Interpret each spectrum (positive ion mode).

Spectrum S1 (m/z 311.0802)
large [above 20% of base peak]:
108.0448 [C6H6NO+] 156.0110 [C6H6NO2S+ (*S(=O)(=O)c1ccc(N)cc1)] 156.0761 [C6H10N3O2+ (*Nc1cc(OC)nc(OC)n1)]
medium [5-20%]:
92.0500 [C6H6N+ (*c1ccc(N)cc1)] 127.0507 [C5H7N2O2+] 141.0531 154.0606 [C6H8N3O2+ (*Nc1cc(OC)nc(OC)n1)] 155.0687 157.0785 173.0566 [C6H9N2O4+] 218.0234 [C6H8N3O4S+ (*S(=O)(=O)Nc1cc(OC)nc(OC)n1)] 230.0777 245.1013 [C12H13N4O2+ loss of H2O2S] 311.0785 [precursor]
Annotation: Likely Sulfadimethoxine, COc1cc(NS(=O)(=O)c2ccc(N)cc2)nc(OC)n1 (C12H14N4O4S, [M+H]+). Confidence 0.78. RT 4.4 min.
Possible structures for C12H14N4O4S [M+H]+ (probability): Sulfadimethoxine, COc1cc(NS(=O)(=O)c2ccc(N)cc2)nc(OC)n1 (0.78) | sulphamoprine, COc1cc(OC)nc(NS(=O)(=O)c2ccc(N)cc2)n1 (0.09) | Sulfadoxine, COc1ncnc(NS(=O)(=O)c2ccc(N)cc2)c1OC (0.05) | other (0.08)

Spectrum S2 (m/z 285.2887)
large [above 20% of base peak]:
240.2300 [C15H30NO+ loss of C2H7N]
medium [5-20%]:
183.1725 [C12H23O+] 241.2329 285.2859
small [below 5%]:
109.1025 [C8H13+]
Annotation: [M+H]+ of C17H36N2O; probably N-[3-(Dimethylamino)propyl]dodecanamide, CCCCCCCCCCCC(=O)NCCCN(C)C or a near isomer. Confidence 0.90. RT 6.0 min.
Possible structures for C17H36N2O [M+H]+ (probability): N-[3-(Dimethylamino)propyl]dodecanamide, CCCCCCCCCCCC(=O)NCCCN(C)C (0.90) | other (0.10)

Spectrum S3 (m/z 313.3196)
large [above 20% of base peak]:
268.2625 [C17H34NO+ loss of C2H7N]
medium [5-20%]:
269.2648 313.3210 [precursor]
small [below 5%]:
211.2072 [C14H27O+]
Annotation: [M+H]+ of C19H40N2O; probably N-[3-(dimethylamino)propyl]tetradecanamide, CCCCCCCCCCCCCC(=O)NCCCN(C)C or a near isomer. Confidence 0.81. RT 6.8 min.
Possible structures for C19H40N2O [M+H]+ (probability): N-[3-(dimethylamino)propyl]tetradecanamide, CCCCCCCCCCCCCC(=O)NCCCN(C)C (0.81) | other (0.19)

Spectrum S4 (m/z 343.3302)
large [above 20% of base peak]:
282.2777 [C18H36NO+ loss of C2H7NO]
medium [5-20%]:
255.2295 [C16H31O2+ loss of C4H12N2] 283.2806 326.3040 [C20H40NO2+ loss of NH3]
Annotation: Likely formula C20H42N2O2 ([M+H]+, ion C20H43N2O2+). Confidence 0.99. RT 7.3 min.
Possible structures for C20H42N2O2 [M+H]+ (probability): N-[2-(2-hydroxyethylamino)ethyl]hexadecanamide, CCCCCCCCCCCCCCCC(=O)NCCNCCO (0.30) | CCCCCCCCCCCCCCCC(=O)N(CCN)CCO (in silico) (0.09) | other (0.61)

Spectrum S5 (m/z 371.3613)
large [above 20% of base peak]:
282.2774 [C18H36NO+ loss of C4H11NO] 308.2935 [C20H38NO+ loss of C2H9NO]
medium [5-20%]:
283.2827 309.2934 [C19H37N2O+ loss of C3H10O] 326.3049 [C20H40NO2+ loss of C2H7N] 352.3210
Annotation: Tentative composition C22H47N2O2+. A better scan would help confirm this. Confidence 0.72. RT 7.6 min.

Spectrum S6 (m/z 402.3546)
large [above 20% of base peak]:
283.2611 [C18H35O2+] 284.2658
medium [5-20%]:
402.3556 [precursor]
small [below 5%]:
285.2682
Annotation: [M]+ of C23H48NO4; probably 2-hexadecanoyloxyethyl-bis(2-hydroxyethyl)-methylazanium, CCCCCCCCCCCCCCCC(=O)OCC[N+](C)(CCO)CCO or a near isomer. Confidence 0.70. RT 7.9 min.
Possible structures (probability): 2-hexadecanoyloxyethyl-bis(2-hydroxyethyl)-methylazanium, CCCCCCCCCCCCCCCC(=O)OCC[N+](C)(CCO)CCO as [M]+ (0.70) | 2-[2-[2-(methylamino)ethoxy]ethoxy]ethyl hexadecanoate, CCCCCCCCCCCCCCCC(=O)OCCOCCOCCNC as [M+H]+ (0.03) | other (0.27)

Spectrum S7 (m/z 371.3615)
large [above 20% of base peak]:
283.2621 [C18H35O2+ loss of C4H12N2] 310.3085 [C20H40NO+ loss of C2H7NO] 311.3140
medium [5-20%]:
284.2657 354.3349 [C22H44NO2+ loss of NH3]
small [below 5%]:
355.3420
Annotation: Likely formula C22H46N2O2 ([M+H]+, ion C22H47N2O2+). Confidence 0.97. RT 8.1 min.
Possible structures for C22H46N2O2 [M+H]+ (probability): N-[2-(2-hydroxyethylamino)ethyl]octadecanamide, CCCCCCCCCCCCCCCCCC(=O)NCCNCCO (0.30) | N-(2-aminoethyl)-N-(2-hydroxyethyl)octadecanamide, CCCCCCCCCCCCCCCCCC(=O)N(CCN)CCO (0.03) | other (0.67)

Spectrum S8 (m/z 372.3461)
large [above 20% of base peak]:
283.2612 [C18H35O2+ loss of C4H11NO] 284.2640 310.3089 [C20H40NO+ loss of C2H6O2]
medium [5-20%]:
311.3123 354.3347 [C22H44NO2+ loss of H2O] 355.3386 372.3460 [precursor]
small [below 5%]:
313.2672
Annotation: Likely formula C22H45NO3 ([M+H]+, ion C22H46NO3+). Confidence 0.82. RT 8.1 min.
Possible structures for C22H46NO3 [M]+ (probability): 2-hexadecanoyloxyethyl-(2-hydroxyethyl)-dimethylazanium, CCCCCCCCCCCCCCCC(=O)OCC[N+](C)(C)CCO (0.11) | other (0.89)

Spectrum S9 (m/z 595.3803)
large [above 20% of base peak]:
595.3803 [precursor]
small [below 5%]:
127.0365 171.0619 243.1211 [C12H19O5+] 509.2780 [C27H41O9+ loss of C6H14]
Annotation: Tentative composition C33H55O9+. Confidence 0.70. RT 8.2 min.
Possible structures for C33H54O9 [M+H]+ (probability): CC(C)CCC(O)C(C)C1C(OC2OC(CO)C(O)C(O)C2O)CC2C3CC=C4CC(O)CCC4(C)C3CC(=O)C21C (0.23) | other (0.77)

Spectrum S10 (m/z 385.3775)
large [above 20% of base peak]:
310.3083 [C20H40NO+ loss of C3H9NO]
medium [5-20%]:
311.3114 324.3224 [C21H42NO+ loss of C2H7NO] 385.3737
small [below 5%]:
312.3136
Annotation: Tentative composition C23H49N2O2+. A better scan would help confirm this. Confidence 0.71. RT 8.2 min.
Possible structures for C23H48N2O2 [M+H]+ (probability): N,N-dimethyl-3-(octadecanoylamino)propan-1-amine oxide, CCCCCCCCCCCCCCCCCC(=O)NCCC[N+](C)(C)[O-] (0.31) | other (0.69)

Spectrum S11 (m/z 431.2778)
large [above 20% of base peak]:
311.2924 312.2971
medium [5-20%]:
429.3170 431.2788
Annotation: Composition C26H39O5+; not identified further. A better scan would help confirm this. RT 8.7 min.

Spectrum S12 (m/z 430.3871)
large [above 20% of base peak]:
311.2932 [C20H39O2+] 312.2954
medium [5-20%]:
428.2710 430.3833
Annotation: Tentatively bis(2-hydroxyethyl)-methyl-(2-octadecanoyloxyethyl)azanium, CCCCCCCCCCCCCCCCCC(=O)OCC[N+](C)(CCO)CCO or a related isomer (C25H52NO4, [M]+). Confidence 0.62. RT 8.7 min.
Possible structures (probability): bis(2-hydroxyethyl)-methyl-(2-octadecanoyloxyethyl)azanium, CCCCCCCCCCCCCCCCCC(=O)OCC[N+](C)(CCO)CCO as [M]+ (0.62) | 2-(2-prop-2-enoxyethoxy)ethyl octadecanoate, C=CCOCCOCCOC(=O)CCCCCCCCCCCCCCCCC as [M+NH4]+ (0.04) | 2-[2-[2-(methylamino)ethoxy]ethoxy]ethyl octadecanoate, CCCCCCCCCCCCCCCCCC(=O)OCCOCCOCCNC as [M+H]+ (0.03) | other (0.31)

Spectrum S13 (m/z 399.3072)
large [above 20% of base peak]:
399.3077 [precursor]
medium [5-20%]:
311.2928 [C20H39O2+ loss of CH5NaO3]
small [below 5%]:
312.2972
Annotation: Tentatively 2-[2-[2-(2-tridecan-7-yloxyethoxy)ethoxy]ethoxy]ethanol, CCCCCCC(CCCCCC)OCCOCCOCCOCCO or a related isomer (C21H44O5, [M+Na]+). Another ion of the same compound would help confirm this. Confidence 0.51. RT 8.9 min.

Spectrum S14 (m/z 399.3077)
large [above 20% of base peak]:
399.3075 [precursor]
medium [5-20%]:
311.2926 [C20H39O2+ loss of CH5NaO3]
small [below 5%]:
312.2964
Annotation: Tentatively 2-[2-[2-(2-tridecan-7-yloxyethoxy)ethoxy]ethoxy]ethanol, CCCCCCC(CCCCCC)OCCOCCOCCOCCO or a related isomer (C21H44O5, [M+Na]+). Another ion of the same compound would help confirm this. Confidence 0.51. RT 8.9 min.

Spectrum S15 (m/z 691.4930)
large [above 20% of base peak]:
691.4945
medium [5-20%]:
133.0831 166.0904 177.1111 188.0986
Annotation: Tentative composition C35H72NaO11+. A better scan would help confirm this. RT 9.7 min.

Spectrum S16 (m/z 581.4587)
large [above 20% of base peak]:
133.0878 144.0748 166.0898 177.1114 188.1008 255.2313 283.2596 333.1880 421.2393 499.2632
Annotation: Tentative composition C31H65O9+. A better scan would help confirm this. Some main peaks are unassigned, so the spectrum may be mixed. RT 9.8 min.

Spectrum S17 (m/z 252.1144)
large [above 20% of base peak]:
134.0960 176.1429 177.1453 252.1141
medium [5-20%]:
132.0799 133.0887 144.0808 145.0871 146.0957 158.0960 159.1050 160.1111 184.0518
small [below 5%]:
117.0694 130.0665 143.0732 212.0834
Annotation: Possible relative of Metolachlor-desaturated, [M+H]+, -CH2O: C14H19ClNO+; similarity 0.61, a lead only. Formula candidates: C14H19ClNO+ 0.42. RT 14.2 min.

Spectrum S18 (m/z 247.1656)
large [above 20% of base peak]:
124.0874 [C6H10N3+] 148.0867 [C8H10N3+ loss of C4H9N3]
medium [5-20%]:
107.0601 [C6H7N2+] 125.0906 149.0876 165.1123 [C8H13N4+ loss of C4H6N2] 189.1127 [C10H13N4+ loss of C2H6N2]
Annotation: Tentative composition C12H19N6+. Confidence 0.74. RT 14.2 min.

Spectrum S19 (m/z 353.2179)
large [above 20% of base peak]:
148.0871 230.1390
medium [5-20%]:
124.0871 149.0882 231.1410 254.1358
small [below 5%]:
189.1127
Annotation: Formula candidates: C17H29N4O4+ 0.22. RT 14.3 min.

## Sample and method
Study organism: Homo sapiens
MS platform: maXis
Health: asthma
Material: child mattress dust
Dataset: Mattress Dust
Keywords: asthma
